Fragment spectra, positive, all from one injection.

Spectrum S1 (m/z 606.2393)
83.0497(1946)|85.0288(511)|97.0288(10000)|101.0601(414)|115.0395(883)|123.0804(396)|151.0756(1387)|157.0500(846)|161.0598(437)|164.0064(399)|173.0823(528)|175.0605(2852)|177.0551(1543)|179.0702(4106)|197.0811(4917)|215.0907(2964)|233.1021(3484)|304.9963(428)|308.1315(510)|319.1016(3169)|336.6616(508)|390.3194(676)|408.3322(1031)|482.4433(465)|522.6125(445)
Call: Tentative composition C26H40NO15+. Estimated probability 0.72. RT 4.4 min.
Peak formulas, by exact mass: 83.0497 C5H7O+; 85.0288 C4H5O2+; 97.0288 C5H5O2+; 101.0601 C5H9O2+; 115.0395 C5H7O3+; 151.0756 C9H11O2+; 157.0500 C7H9O4+; 161.0598 C10H9O2+; 175.0605 C7H11O5+; 177.0551 C10H9O3+; 179.0702 C10H11O3+; 197.0811 C10H13O4+; 215.0907 C10H15O5+; 233.1021 C10H17O6+; 319.1016 C13H19O9+

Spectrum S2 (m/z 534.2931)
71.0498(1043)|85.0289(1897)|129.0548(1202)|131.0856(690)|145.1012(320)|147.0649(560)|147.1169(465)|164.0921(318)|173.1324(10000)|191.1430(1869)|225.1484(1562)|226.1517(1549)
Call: Low-mass fragments fit 173.1324 C13H17+, 131.0856 C10H11+, 129.0548 C6H9O3+, 85.0289 C4H5O2+, 71.0498 C4H7O+. Candidate ion formulas, none certain: C25H44NO11+ (91% of fragment height). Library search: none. RT 4.4 min.

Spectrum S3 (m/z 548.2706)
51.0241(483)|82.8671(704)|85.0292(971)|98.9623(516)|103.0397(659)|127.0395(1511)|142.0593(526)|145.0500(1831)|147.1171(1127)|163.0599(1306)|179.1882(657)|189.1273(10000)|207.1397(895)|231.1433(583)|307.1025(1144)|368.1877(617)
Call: Tentative composition C25H42NO12+. Estimated probability 0.89. RT 4.4 min.
Peak formulas, by exact mass: 85.0292 C4H5O2+; 103.0397 C4H7O3+; 127.0395 C6H7O3+; 145.0500 C6H9O4+; 147.1171 C11H15+; 163.0599 C6H11O5+; 189.1273 C13H17O+; 307.1025 C12H19O9+

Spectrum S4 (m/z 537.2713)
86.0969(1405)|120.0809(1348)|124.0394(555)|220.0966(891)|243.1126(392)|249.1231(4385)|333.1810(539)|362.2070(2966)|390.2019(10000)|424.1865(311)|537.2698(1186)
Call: Ion C29H37N4O6+, likely [M+H]+ of C29H36N4O6; structure open. Class: Carboxylic acids and derivatives. Estimated probability 0.83. RT 4.5 min.
Peak formulas, by exact mass: 86.0969 C5H12N+; 120.0809 C8H10N+; 124.0394 C6H6NO2+; 220.0966 C12H14NO3+; 249.1231 C13H17N2O3+; 333.1810 C18H25N2O4+; 362.2070 C19H28N3O4+; 390.2019 C20H28N3O5+; 537.2698 C29H37N4O6+ (precursor)

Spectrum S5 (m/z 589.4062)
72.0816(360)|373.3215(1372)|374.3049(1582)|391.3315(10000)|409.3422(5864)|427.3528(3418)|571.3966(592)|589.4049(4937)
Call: Losses from the precursor: C6H10O5 to 427.3528, C6H12O6 to 409.3422. No confident formula. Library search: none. RT 4.5 min.

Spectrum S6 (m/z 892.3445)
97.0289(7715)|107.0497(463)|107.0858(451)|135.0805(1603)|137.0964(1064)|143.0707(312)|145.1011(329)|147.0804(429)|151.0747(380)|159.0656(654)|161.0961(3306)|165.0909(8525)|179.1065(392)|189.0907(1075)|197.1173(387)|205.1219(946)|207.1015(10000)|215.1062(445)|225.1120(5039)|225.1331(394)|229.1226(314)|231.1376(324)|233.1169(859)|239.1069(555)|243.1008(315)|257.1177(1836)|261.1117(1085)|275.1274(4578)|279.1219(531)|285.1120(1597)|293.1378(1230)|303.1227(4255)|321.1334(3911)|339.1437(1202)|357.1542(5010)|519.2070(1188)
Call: Low-mass fragments fit 137.0964 C9H13O+, 135.0805 C9H11O+, 97.0289 C5H5O2+. No confident formula. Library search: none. RT 4.5 min.

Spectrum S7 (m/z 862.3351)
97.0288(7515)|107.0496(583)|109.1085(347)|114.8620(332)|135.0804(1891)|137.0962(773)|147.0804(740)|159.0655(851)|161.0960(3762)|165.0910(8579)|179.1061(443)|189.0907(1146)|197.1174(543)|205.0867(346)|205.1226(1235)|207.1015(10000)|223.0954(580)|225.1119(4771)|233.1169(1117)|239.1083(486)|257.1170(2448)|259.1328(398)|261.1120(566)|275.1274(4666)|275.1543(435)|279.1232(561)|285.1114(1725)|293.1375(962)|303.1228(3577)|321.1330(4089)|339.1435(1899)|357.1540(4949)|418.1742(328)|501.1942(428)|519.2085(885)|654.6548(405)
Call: Tentative composition C38H56NO21+. Estimated probability 0.57. RT 4.6 min.
Peak formulas, by exact mass: 97.0288 C5H5O2+; 107.0496 C7H7O+; 135.0804 C9H11O+; 137.0962 C9H13O+; 147.0804 C10H11O+; 159.0655 C7H11O4+; 161.0960 C11H13O+; 165.0910 C10H13O2+; 179.1061 C11H15O2+; 189.0907 C12H13O2+; 197.1174 C11H17O3+; 205.1226 C13H17O2+; 207.1015 C12H15O3+; 225.1119 C12H17O4+; 233.1169 C14H17O3+; 257.1170 C16H17O3+; 261.1120 C15H17O4+; 275.1274 C16H19O4+; 279.1232 C15H19O5+; 285.1114 C17H17O4+; 293.1375 C16H21O5+; 303.1228 C17H19O5+; 321.1330 C17H21O6+; 339.1435 C17H23O7+; 357.1540 C17H25O8+; 519.2085 C23H35O13+

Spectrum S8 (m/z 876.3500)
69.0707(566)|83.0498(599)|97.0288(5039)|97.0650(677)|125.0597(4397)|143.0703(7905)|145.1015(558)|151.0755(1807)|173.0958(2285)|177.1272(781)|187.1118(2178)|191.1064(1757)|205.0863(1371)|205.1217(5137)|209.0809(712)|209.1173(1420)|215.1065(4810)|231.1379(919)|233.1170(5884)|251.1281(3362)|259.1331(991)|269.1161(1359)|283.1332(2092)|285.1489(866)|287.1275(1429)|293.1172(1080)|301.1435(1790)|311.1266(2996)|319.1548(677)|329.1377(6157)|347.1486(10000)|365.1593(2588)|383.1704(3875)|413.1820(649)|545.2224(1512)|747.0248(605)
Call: Low-mass fragments fit 145.1015 C11H13+, 143.0703 C7H11O3+, 125.0597 C7H9O2+, 97.0650 C6H9O+, 97.0288 C5H5O2+, 83.0498 C5H7O+. No confident formula. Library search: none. RT 4.6 min.

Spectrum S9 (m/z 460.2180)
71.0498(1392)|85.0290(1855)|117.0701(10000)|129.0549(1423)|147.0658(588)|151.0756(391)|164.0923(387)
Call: Tentatively CC1OC(OCC2OC(OCC=Cc3ccccc3)C(O)C(O)C2O)C(O)C(O)C1O or a related isomer (C21H30O10, [M+NH4]+). Class: Fatty Acyls. Estimated probability 0.51. RT 4.6 min.
Possible structures for C21H30O10 [M+NH4]+ (probability): CC1OC(OCC2OC(OCC=Cc3ccccc3)C(O)C(O)C2O)C(O)C(O)C1O: 0.33; something else: 0.67
Peak formulas, by exact mass: 71.0498 C4H7O+; 85.0290 C4H5O2+; 117.0701 C9H9+; 129.0549 C6H9O3+; 147.0658 C6H11O4+

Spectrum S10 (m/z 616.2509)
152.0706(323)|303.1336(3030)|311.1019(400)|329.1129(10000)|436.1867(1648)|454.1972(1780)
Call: Losses from the precursor: C6H10O5 to 454.1972, C6H12O6 to 436.1867. No confident formula. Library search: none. RT 4.7 min.

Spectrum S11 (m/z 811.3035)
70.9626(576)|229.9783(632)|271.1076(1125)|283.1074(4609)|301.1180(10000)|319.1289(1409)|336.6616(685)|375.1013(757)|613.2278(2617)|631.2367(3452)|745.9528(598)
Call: Tentative composition C39H47N4O15+. Estimated probability 0.60. RT 4.7 min.
Peak formulas, by exact mass: 229.9783 C3H4NO11+; 271.1076 C15H15N2O3+; 283.1074 C16H15N2O3+; 301.1180 C16H17N2O4+; 319.1289 C16H19N2O5+; 375.1013 C26H15O3+

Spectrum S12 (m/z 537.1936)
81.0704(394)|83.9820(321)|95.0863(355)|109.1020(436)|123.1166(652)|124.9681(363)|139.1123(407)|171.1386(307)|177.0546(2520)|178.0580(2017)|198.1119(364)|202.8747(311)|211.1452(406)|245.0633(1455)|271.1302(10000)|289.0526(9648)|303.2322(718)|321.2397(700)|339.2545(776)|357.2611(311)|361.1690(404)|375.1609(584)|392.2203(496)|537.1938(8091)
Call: Tentative composition C24H34NaO12+. Estimated probability 0.63. RT 4.8 min.
Peak formulas, by exact mass: 109.1020 C8H13+; 123.1166 C9H15+; 139.1123 C9H15O+; 177.0546 C10H9O3+; 245.0633 C8H14NaO7+; 271.1302 C15H20NaO3+; 289.0526 C9H14NaO9+; 303.2322 C20H31O2+; 537.1938 C24H34NaO12+ (precursor)

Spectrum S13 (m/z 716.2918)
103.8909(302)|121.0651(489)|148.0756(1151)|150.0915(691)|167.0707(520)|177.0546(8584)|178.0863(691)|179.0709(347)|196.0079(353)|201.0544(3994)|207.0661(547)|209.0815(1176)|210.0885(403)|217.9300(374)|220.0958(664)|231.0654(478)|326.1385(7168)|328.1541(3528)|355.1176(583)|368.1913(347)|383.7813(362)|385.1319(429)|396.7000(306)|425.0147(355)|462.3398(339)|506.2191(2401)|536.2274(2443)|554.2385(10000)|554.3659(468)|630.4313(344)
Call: Tentative composition C36H46NO14+. Estimated probability 0.51. RT 4.8 min.
Peak formulas, by exact mass: 121.0651 C8H9O+; 148.0756 C9H10NO+; 150.0915 C9H12NO+; 167.0707 C9H11O3+; 177.0546 C10H9O3+; 178.0863 C10H12NO2+; 201.0544 C12H9O3+; 207.0661 C11H11O4+; 209.0815 C11H13O4+; 231.0654 C13H11O4+; 326.1385 C19H20NO4+; 328.1541 C19H22NO4+; 355.1176 C20H19O6+; 506.2191 C29H32NO7+; 536.2274 C30H34NO8+; 554.2385 C30H36NO9+

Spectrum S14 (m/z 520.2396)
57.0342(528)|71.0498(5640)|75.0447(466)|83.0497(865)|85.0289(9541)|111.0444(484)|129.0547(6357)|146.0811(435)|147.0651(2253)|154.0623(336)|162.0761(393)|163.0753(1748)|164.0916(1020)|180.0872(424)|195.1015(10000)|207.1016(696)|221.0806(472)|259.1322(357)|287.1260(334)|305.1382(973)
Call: Tentatively C=CCc1cc(OC)c(OC2OC(COC3OC(C)C(O)C(O)C3O)C(O)C(O)C2O)c(OC)c1 or a related isomer (C23H34O12, [M+NH4]+). Class: Organooxygen compounds. Estimated probability 0.52. RT 4.8 min.
Possible structures for C23H34O12 [M+NH4]+ (probability): C=CCc1cc(OC)c(OC2OC(COC3OC(C)C(O)C(O)C3O)C(O)C(O)C2O)c(OC)c1: 0.38; something else: 0.62
Peak formulas, by exact mass: 57.0342 C3H5O+; 71.0498 C4H7O+; 75.0447 C3H7O2+; 83.0497 C5H7O+; 85.0289 C4H5O2+; 111.0444 C6H7O2+; 129.0547 C6H9O3+; 147.0651 C6H11O4+; 163.0753 C10H11O2+; 164.0916 C6H14NO4+; 180.0872 C6H14NO5+; 195.1015 C11H15O3+; 207.1016 C12H15O3+; 221.0806 C12H13O4+

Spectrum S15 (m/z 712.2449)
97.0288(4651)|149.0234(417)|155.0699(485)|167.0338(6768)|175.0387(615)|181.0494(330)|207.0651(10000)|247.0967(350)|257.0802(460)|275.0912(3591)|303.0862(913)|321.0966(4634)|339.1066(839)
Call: Tentatively COc1cc(C=CC(=O)OC2C(O)C(CO)OC2(CO)OC2OC(COC(=O)C=Cc3ccc(O)cc3)C(O)C(O)C2O)cc(OC)c1O or a related isomer (C32H38O17, [M+NH4]+). Estimated probability 0.61. RT 4.8 min.
Peak formulas, by exact mass: 97.0288 C5H5O2+; 149.0234 C8H5O3+; 155.0699 C8H11O3+; 167.0338 C8H7O4+; 175.0387 C10H7O3+; 207.0651 C11H11O4+; 257.0802 C15H13O4+; 275.0912 C15H15O5+; 303.0862 C16H15O6+; 321.0966 C16H17O7+; 339.1066 C16H19O8+

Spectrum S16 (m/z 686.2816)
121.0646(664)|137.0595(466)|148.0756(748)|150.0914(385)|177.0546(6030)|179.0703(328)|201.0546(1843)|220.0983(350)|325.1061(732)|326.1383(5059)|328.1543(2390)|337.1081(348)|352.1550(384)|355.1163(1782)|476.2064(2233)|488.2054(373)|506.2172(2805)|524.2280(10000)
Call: Losses from the precursor: C6H10O5 to 524.2280, C6H12O6 to 506.2172. Candidate ion formulas, none certain: C35H44NO13+ (95% of fragment height). Top candidate: [M+NH4]+ of C35H40O13. If C35H44NO13+: fragments: 524.2280 C29H34NO8+, 506.2172 C29H32NO7+, 476.2064 C28H30NO6+, 355.1163 C20H19O6+, 328.1543 C19H22NO4+, 326.1383 C19H20NO4+, 325.1061 C19H17O5+, 201.0546 C12H9O3+, 177.0546 C10H9O3+, 137.0595 C8H9O2+, 121.0646 C8H9O+. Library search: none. RT 4.8 min.

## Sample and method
Sample origin: Epiphyllum oxypetalum
Mass spectrometer: Orbitrap Fusion
Material: leaf
Setting: botanical garden, adult live plants
Title: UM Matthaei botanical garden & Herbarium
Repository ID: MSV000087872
